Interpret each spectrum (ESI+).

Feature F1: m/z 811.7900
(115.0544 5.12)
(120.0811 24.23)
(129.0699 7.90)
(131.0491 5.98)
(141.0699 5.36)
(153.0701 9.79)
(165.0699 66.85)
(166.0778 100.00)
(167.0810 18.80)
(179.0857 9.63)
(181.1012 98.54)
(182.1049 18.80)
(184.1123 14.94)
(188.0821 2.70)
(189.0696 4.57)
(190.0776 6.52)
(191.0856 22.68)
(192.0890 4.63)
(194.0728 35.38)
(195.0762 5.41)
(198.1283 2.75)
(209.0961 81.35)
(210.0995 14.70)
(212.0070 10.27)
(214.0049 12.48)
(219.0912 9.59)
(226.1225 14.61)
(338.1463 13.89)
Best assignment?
Fragments with one fitting formula: 141.0699 C11H9+, 129.0699 C10H9+, 120.0811 C8H10N+, 115.0544 C9H7+. It comes off at 11.8 min.

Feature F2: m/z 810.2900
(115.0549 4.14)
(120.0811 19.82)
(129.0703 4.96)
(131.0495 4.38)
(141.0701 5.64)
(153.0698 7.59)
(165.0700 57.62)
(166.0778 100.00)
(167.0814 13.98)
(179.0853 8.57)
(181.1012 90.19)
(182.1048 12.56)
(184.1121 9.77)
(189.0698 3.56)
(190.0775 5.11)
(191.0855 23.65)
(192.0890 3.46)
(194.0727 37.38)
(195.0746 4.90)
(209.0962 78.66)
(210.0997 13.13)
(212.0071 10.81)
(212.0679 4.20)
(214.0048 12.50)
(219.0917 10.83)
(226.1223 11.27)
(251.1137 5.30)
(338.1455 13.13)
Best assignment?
Fragments with one fitting formula: 141.0701 C11H9+, 120.0811 C8H10N+. It comes off at 11.8 min.

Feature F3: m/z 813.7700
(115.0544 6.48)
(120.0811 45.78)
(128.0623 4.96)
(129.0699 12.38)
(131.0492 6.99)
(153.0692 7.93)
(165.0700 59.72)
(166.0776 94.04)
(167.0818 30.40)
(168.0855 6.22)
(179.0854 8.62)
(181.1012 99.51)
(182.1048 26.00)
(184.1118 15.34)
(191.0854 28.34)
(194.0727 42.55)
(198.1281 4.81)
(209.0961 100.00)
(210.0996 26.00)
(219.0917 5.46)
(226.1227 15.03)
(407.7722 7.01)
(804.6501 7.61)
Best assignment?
Fragments with one fitting formula: 129.0699 C10H9+, 120.0811 C8H10N+, 115.0544 C9H7+. It comes off at 11.8 min.

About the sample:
Source: Theonella swinhoei
Instrument: Q Exactive
Preparation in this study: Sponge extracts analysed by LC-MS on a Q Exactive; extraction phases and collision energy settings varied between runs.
Sample: material: sponge tissue
Title: Theonella swinhoei (white chemotype)
Accession: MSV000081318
